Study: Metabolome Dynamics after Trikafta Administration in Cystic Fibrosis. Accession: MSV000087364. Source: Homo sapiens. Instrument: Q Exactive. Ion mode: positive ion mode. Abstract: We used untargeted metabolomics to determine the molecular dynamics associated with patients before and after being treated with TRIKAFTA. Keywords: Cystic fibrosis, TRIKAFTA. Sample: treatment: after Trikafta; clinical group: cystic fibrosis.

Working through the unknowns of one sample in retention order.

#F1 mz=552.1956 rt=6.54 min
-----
103.0541(18) C8H7+
131.0491(27) C9H7O+
188.0867(4) C12H11FN+
197.0410(23)
203.0974(5) C12H12FN2+
387.0952(6)
449.1311(15)
489.1628(100) C25H24F3N2O5+ loss of CH5NO2
521.1883(19)
535.1684(64) C26H26F3N2O7+ loss of NH3
-----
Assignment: [M+NH4]+ of C26H25F3N2O7; best candidate, uncertain: CC(C)(C(=O)O)c1cc2cc(NC(=O)C3(c4ccc5c(c4)OC(F)(F)O5)CC3)c(F)cc2n1CC(O)CO. Class: Indoles and derivatives. Estimated probability 0.70.
Possible structures for C26H25F3N2O7 [M+NH4]+ (probability): CC(C)(C(=O)O)c1cc2cc(NC(=O)C3(c4ccc5c(c4)OC(F)(F)O5)CC3)c(F)cc2n1CC(O)CO: 0.70; something else: 0.30

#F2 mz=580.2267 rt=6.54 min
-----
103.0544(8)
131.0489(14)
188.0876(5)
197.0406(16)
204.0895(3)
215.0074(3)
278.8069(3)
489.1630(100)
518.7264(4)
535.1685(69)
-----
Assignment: Neutral losses: C2H7N to 535.1685, C3H9NO2 to 489.1630. Fragments with one fitting formula: 103.0544 C8H7+. Formula: undetermined. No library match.

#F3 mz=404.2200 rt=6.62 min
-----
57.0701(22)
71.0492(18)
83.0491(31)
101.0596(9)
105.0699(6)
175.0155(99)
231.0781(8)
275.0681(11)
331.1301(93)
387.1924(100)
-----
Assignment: Likely metal adduct ion. Estimated probability 0.57.

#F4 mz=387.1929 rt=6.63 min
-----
57.0701(22) C4H9+
71.0492(18) C4H7O+
83.0491(26) C5H7O+
101.0600(7) C5H9O2+
105.0700(7) C8H9+
175.0155(100)
231.0779(6)
275.0664(9) C13H11N2O5+
331.1301(82) C17H19N2O5+ loss of C4H8
387.1928(28) precursor
-----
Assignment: Best ion formula, uncertain: C21H27N2O5+. Estimated probability 0.75.

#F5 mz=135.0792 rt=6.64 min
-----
65.0387(1)
79.0542(4) C6H7+ loss of C3H4O
91.0542(20) C7H7+ loss of C2H4O
105.0699(13) C8H9+ loss of CH2O
107.0856(100) C8H11+ loss of CO
109.0650(6) C7H9O+ loss of C2H2
119.0605(10)
135.0804(10) precursor
-----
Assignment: Likely formula C9H10O ([M+H]+, ion C9H11O+). Estimated probability 0.85.
Possible structures for C9H10O [M+H]+ (probability): Cinnamic alcohol, OCC=Cc1ccccc1: 0.27; 2,4-Dimethylbenzaldehyde, Cc1ccc(C=O)c(C)c1: 0.11; 2-but-1-en-3-yn-2-ylpent-2-enal, C#CC(=C)C(C=O)=CCC: 0.03; something else: 0.59

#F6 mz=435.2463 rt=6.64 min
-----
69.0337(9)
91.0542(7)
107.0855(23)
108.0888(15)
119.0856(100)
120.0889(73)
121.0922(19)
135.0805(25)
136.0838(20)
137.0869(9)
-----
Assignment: Fragments with one fitting formula: 135.0805 C9H11O+, 119.0856 C9H11+, 107.0855 C8H11+, 91.0542 C7H7+, 69.0337 C4H5O+. Formula: undetermined. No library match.

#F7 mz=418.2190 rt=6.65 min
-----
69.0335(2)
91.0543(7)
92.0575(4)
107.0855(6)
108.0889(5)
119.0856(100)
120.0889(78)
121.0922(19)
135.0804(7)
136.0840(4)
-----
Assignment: Fragments with one fitting formula: 135.0804 C9H11O+, 119.0856 C9H11+, 107.0855 C8H11+, 91.0543 C7H7+. Candidate ion formulas, none certain: C18H32N3O8+ (score 0.35, explains 80%). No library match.

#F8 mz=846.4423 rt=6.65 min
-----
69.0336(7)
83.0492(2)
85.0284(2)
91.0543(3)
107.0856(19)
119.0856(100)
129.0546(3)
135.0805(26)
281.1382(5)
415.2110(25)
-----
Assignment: Fragments with one fitting formula: 135.0805 C9H11O+, 119.0856 C9H11+, 107.0856 C8H11+, 69.0336 C4H5O+. Formula: undetermined. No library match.

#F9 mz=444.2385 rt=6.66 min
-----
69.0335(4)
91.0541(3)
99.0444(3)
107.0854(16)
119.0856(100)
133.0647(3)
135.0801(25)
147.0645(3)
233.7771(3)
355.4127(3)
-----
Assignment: Candidate ion formulas, none certain: C25H34NO6+ (score 0.87, explains 82%). If C25H34NO6+: assigned ions: 135.0801 C9H11O+, 119.0856 C9H11+, 107.0854 C8H11+. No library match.

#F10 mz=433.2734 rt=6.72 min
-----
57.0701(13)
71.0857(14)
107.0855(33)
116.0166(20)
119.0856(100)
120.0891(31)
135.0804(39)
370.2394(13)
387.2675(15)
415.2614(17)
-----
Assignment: Neutral losses: H2O to 415.2614, CH2O2 to 387.2675. Fragments with one fitting formula: 135.0804 C9H11O+, 119.0856 C9H11+, 107.0855 C8H11+, 71.0857 C5H11+, 57.0701 C4H9+. Candidate ion formulas, none certain: C21H41N2O5S+ (score 0.26, explains 82%). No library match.

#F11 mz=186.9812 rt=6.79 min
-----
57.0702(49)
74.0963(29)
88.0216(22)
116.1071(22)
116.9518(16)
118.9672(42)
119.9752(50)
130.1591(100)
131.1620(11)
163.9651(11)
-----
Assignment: Likely inorganic or metal-containing ion. A better scan would help confirm this. Estimated probability 0.78.

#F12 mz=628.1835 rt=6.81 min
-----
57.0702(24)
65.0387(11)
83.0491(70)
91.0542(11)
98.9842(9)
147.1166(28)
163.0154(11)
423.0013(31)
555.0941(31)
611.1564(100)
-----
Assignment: Neutral losses: NH3 to 611.1564. Fragments with one fitting formula: 147.1166 C11H15+, 91.0542 C7H7+, 83.0491 C5H7O+, 65.0387 C5H5+, 57.0702 C4H9+. Formula: undetermined. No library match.

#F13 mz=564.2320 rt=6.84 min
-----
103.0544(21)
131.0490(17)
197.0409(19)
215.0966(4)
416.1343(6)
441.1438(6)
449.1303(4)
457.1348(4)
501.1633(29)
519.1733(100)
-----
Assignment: Neutral losses: C2H7N to 519.1733. Fragments with one fitting formula: 103.0544 C8H7+. Candidate ion formulas, none certain: C28H35N3NaO8+ (score 0.41, explains 80%). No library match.

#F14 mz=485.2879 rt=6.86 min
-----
52.9571(6)
57.0339(8) C3H5O+
57.0702(18) C4H9+
69.0701(6) C5H9+
71.0855(14) C5H11+
95.0859(7) C7H11+
98.9842(15) H4O4P+
155.0100(13) C3H8O5P+
313.2734(100) C19H37O3+
449.2644(7)
-----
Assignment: A weak lead: LPG 16:0, C22H45O9P, [M+H]+. Estimated probability 0.66.

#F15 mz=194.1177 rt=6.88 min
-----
58.0653(15) C3H8N+
59.0496(7) C3H7O+
93.0525(7)
107.0491(17) C7H7O+ loss of C4H9NO
135.0442(100) C8H7O2+ loss of C3H9N
194.1176(93) precursor
-----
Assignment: [M]+ of C11H16NO2; best candidate, uncertain: (4-carboxyphenyl)methyl-trimethylazanium, C[N+](C)(C)Cc1ccc(C(=O)O)cc1. Estimated probability 0.57.
Possible structures for C11H16NO2 [M]+ (probability): (4-carboxyphenyl)methyl-trimethylazanium, C[N+](C)(C)Cc1ccc(C(=O)O)cc1: 0.57; (3-carboxyphenyl)methyl-trimethylazanium, C[N+](C)(C)Cc1cccc(C(=O)O)c1: 0.06; something else: 0.37
